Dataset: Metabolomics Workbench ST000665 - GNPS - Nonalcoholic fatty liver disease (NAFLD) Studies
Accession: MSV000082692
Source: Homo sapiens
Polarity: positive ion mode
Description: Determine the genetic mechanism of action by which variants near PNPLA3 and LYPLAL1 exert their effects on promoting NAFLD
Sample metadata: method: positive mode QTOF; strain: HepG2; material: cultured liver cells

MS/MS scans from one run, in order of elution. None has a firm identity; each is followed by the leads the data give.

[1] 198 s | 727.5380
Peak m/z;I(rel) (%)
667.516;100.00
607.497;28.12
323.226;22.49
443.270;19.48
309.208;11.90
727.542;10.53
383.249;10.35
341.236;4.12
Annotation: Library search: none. Ranked ion formulas (unconfirmed): C40H76N2O7P+ (89% of fragment height).

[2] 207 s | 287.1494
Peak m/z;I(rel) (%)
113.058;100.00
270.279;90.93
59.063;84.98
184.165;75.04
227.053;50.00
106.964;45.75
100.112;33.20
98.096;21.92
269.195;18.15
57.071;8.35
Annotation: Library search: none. Formula: undetermined. Low-mass fragments fit 100.112 C6H14N+, 98.096 C6H12N+.

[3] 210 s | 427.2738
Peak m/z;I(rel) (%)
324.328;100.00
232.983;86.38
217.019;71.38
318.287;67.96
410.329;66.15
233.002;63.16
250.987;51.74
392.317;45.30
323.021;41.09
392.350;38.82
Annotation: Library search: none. Formula: undetermined.

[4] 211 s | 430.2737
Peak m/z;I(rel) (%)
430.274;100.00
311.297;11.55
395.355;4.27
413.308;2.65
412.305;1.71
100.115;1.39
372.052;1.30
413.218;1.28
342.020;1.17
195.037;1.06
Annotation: Ion formula C24H41NNaO2S+; adduct and structure open. Another ion of the same compound would help confirm this.

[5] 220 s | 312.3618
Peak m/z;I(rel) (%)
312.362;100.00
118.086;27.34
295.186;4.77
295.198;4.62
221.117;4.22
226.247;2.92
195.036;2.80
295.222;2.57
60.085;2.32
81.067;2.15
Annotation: Tentative composition C21H46N+.

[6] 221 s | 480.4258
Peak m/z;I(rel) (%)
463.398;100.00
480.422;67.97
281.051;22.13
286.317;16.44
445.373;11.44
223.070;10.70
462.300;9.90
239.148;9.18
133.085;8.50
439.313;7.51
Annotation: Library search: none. Formula: undetermined.

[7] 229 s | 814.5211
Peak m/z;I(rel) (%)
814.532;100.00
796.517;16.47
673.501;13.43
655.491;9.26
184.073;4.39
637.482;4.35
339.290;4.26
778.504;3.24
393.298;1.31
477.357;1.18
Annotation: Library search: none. Formula: undetermined. Precursor loses H2O to 796.517, 2 H2O to 778.504.

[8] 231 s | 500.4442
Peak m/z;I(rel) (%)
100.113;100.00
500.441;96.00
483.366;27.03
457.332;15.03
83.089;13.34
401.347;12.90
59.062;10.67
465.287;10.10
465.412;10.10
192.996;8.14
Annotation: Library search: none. Ranked ion formulas (unconfirmed): C33H58NO2+ (29% of fragment height). Low-mass fragments fit 100.113 C6H14N+.

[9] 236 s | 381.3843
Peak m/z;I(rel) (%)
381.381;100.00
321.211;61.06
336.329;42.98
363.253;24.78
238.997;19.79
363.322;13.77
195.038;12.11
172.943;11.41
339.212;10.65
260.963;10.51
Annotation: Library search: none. Formula: undetermined. Precursor loses C2H7N to 336.329.

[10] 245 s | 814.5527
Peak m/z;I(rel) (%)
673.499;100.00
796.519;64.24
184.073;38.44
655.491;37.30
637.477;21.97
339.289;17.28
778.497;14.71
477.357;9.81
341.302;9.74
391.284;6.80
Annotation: Tentatively the lipid PC 36:4;O2 (C44H80NO10P, [M+H]+).
Peak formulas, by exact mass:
- m/z 184.073 C5H15NO4P+
- m/z 339.289 C21H39O3+
- m/z 391.284 C24H39O4+
- m/z 477.357 C29H49O5+

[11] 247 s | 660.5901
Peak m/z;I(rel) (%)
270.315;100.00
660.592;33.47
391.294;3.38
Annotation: Tentative composition C42H78NO4+.
Peak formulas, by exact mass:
- m/z 270.315 C18H40N+
- m/z 660.592 C42H78NO4+ precursor
Ranked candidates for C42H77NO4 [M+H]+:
- CCCCCCCCCCCCCCCCCCNC(=O)CCC(C)C1CCC2C3C(O)CC4CC(O)CCC4(C)C3CC(O)C12C 0.19
- CCCCCCCCCCCCCCCCCCNC(=O)CCC(C)C1CCC2C3C(O)C(O)C4CC(O)CCC4(C)C3CCC12C (in silico) 0.11
- none of these 0.70

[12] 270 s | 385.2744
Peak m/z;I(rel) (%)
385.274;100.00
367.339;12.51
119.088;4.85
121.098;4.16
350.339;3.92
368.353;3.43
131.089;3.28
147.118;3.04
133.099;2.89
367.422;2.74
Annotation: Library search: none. Formula: undetermined.

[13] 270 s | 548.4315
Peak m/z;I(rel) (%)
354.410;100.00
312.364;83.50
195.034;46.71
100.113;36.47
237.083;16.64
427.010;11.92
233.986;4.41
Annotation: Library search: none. Ranked ion formulas (unconfirmed): C30H62NO5S+ (75% of fragment height).

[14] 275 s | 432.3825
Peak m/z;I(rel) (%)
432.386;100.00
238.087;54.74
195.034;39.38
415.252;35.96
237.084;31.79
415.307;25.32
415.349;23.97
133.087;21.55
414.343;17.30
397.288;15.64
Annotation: Tentative composition C28H50NO2+. The call may need more than this one scan. Much of the strong signal is not assigned to this ion.

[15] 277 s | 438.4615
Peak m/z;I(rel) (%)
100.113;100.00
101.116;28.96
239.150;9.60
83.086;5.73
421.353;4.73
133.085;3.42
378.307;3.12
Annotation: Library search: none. Formula: undetermined. Low-mass fragments fit 100.113 C6H14N+, 83.086 C6H11+.

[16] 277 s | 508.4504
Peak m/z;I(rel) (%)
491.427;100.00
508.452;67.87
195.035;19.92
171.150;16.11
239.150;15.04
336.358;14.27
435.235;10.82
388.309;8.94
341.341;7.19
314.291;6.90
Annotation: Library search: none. Ranked ion formulas (unconfirmed): C35H58NO+ (17% of fragment height). Precursor loses NH3 to 491.427. Low-mass fragments fit 171.150 C9H19N2O+.

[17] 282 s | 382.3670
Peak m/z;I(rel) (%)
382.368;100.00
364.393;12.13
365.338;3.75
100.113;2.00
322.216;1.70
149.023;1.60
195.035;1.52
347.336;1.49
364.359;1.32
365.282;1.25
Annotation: Tentative composition C24H48NO2+.

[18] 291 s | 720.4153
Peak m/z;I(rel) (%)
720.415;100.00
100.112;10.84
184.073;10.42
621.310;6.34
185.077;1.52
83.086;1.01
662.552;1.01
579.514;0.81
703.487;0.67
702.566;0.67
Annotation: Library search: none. Formula: undetermined. Low-mass fragments fit 100.112 C6H14N+, 83.086 C6H11+.

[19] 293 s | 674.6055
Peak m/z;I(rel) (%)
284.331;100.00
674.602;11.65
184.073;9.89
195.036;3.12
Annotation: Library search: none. Ranked ion formulas (unconfirmed): C43H80NO4+ (59% of fragment height).

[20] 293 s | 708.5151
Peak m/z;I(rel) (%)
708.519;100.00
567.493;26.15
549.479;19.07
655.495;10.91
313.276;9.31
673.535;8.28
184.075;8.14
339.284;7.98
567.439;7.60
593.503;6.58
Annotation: Tentative composition C37H75NO9P+. Likely class: Glycerophospholipids.
Peak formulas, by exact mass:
- m/z 184.075 C12H10NO+
- m/z 313.276 C22H35N+•
- m/z 567.439 C30H64O7P+
- m/z 567.493 C35H68O3P+
- m/z 593.503 C36H67NO5+•
- m/z 708.519 C37H75NO9P+ precursor

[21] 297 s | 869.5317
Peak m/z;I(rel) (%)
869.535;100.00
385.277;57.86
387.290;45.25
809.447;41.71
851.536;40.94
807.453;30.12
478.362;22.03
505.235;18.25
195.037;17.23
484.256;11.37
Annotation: Ion formula C50H78O10P+; adduct and structure open. Another ion of the same compound would help confirm this.

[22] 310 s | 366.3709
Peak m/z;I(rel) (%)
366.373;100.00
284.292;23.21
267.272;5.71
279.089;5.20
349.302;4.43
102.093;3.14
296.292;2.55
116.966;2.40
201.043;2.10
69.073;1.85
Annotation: Tentative composition C24H48NO+.

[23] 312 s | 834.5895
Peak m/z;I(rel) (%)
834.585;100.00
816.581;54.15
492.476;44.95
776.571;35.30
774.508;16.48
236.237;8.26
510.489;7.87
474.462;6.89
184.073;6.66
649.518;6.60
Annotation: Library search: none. Formula: undetermined. Precursor loses H2O to 816.581, C12H20O10 to 510.489.

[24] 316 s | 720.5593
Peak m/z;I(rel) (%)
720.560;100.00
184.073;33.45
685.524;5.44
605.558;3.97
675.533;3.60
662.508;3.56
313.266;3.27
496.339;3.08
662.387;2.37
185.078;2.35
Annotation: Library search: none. Formula: undetermined. Precursor loses H2O + NH3 to 685.524.

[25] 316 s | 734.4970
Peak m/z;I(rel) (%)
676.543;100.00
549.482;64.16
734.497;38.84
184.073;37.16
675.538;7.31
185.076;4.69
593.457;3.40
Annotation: Ion formula C38H73NO10P+; adduct and structure open. Likely class: Glycerophospholipids.
Peak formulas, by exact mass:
- m/z 184.073 C5H15NO4P+
- m/z 734.497 C38H73NO10P+ precursor

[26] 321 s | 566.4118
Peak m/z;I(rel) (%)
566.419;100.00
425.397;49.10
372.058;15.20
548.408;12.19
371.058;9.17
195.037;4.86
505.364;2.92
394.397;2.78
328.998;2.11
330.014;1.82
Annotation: Tentatively the lipid LPE 24:0 (C29H60NO7P, [M+H]+).
Peak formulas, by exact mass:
- m/z 425.397 C27H53O3+
- m/z 505.364 C27H54O6P+ (loss of C2H7NO)
- m/z 548.408 C29H59NO6P+ (loss of H2O)
- m/z 566.419 C29H61NO7P+ precursor

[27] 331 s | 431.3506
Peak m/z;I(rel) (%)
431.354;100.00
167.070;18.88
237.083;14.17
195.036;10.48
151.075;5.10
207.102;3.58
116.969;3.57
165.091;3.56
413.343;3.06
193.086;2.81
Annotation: Tentative composition C28H47O3+.
Peak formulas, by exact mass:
- m/z 151.075 C9H11O2+
- m/z 165.091 C10H13O2+
- m/z 167.070 C9H11O3+
- m/z 193.086 C11H13O3+
- m/z 207.102 C12H15O3+
- m/z 413.343 C28H45O2+ (loss of H2O)
- m/z 431.354 C28H47O3+ precursor
Ranked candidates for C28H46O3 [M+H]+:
- CC(=CCC1=C(O)C(C)=C(C)C(=O)C1=O)CCCC(C)CCCC(C)CCCC(C)C 0.23
- CC1=C(C)C2=C(CCC(C)(CCCC(C)CCCC(C)CCCC(C)C)O2)C(=O)C1=O 0.10
- Cc1c(O)cc2c(c1C)OC(C)(CCCC(C)CCCC(C)CCCC(C)C)CC2=O 0.04
- Cc1cc2c(c(C)c1O)C(=O)CC(C)(CCCC(C)CCCC(C)CCCC(C)C)O2 0.03
- none of these 0.60

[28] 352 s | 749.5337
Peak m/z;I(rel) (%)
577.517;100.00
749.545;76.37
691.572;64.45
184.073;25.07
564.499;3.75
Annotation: Likely formula C40H77O10P ([M+H]+, ion C40H78O10P+). Likely class: Glycerophospholipids.
Peak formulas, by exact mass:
- m/z 184.073 C9H12O4+•
- m/z 577.517 C37H69O4+

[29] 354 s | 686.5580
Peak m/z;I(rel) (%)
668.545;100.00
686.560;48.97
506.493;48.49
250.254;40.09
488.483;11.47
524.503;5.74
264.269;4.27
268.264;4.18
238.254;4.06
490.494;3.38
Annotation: Tentatively the lipid HexCer 33:1;O2 (C39H75NO8, [M+H]+).
Peak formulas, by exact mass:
- m/z 238.254 C16H32N+
- m/z 250.254 C17H32N+
- m/z 264.269 C18H34N+
- m/z 268.264 C17H34NO+
- m/z 488.483 C33H62NO+
- m/z 506.493 C33H64NO2+
- m/z 524.503 C33H66NO3+
- m/z 668.545 C39H74NO7+ (loss of H2O)
- m/z 686.560 C39H76NO8+ precursor

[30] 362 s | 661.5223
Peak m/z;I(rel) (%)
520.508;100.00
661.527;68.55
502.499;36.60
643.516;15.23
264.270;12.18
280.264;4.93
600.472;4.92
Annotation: Likely the lipid PE-Cer 34:1;O2 (C36H73N2O6P, [M+H]+).
Peak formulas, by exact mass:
- m/z 264.270 C18H34N+
- m/z 280.264 C18H34NO+
- m/z 502.499 C34H64NO+
- m/z 520.508 C34H66NO2+
- m/z 600.472 C34H67NO5P+ (loss of C2H7NO)
- m/z 643.516 C36H72N2O5P+ (loss of H2O)
- m/z 661.527 C36H74N2O6P+ precursor

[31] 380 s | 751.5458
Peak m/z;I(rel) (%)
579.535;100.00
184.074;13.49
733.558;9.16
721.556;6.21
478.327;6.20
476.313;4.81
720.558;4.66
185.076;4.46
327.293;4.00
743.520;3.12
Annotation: Tentative composition C40H80O10P+.
Peak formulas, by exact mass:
- m/z 184.074 C9H12O4+•
- m/z 579.535 C37H71O4+

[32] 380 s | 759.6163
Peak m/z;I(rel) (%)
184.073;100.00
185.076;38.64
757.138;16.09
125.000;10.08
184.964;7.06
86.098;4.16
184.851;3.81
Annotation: Tentatively the lipid SM 37:3;O2 (C42H81N2O6P, [M+NH4]+). The selected precursor is its M+1 isotope peak.

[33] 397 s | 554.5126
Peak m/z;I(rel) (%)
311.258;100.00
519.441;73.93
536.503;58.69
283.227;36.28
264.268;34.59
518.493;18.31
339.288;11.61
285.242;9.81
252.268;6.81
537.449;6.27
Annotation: Likely formula C34H67NO4 ([M+H]+, ion C34H68NO4+).
Peak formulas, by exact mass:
- m/z 252.268 C17H34N+
- m/z 264.268 C18H34N+
- m/z 283.227 C17H31O3+
- m/z 285.242 C17H33O3+
- m/z 311.258 C19H35O3+
- m/z 339.288 C21H39O3+
- m/z 518.493 C34H64NO2+ (loss of 2 H2O)
- m/z 536.503 C34H66NO3+ (loss of H2O)

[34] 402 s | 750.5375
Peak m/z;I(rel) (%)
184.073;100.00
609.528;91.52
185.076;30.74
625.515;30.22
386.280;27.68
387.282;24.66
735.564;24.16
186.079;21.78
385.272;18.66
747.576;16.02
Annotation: Tentative composition C43H77NO7P+.
Peak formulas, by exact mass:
- m/z 184.073 C5H15NO4P+
- m/z 386.280 C21H41NO3P+
- m/z 609.528 C41H69O3+
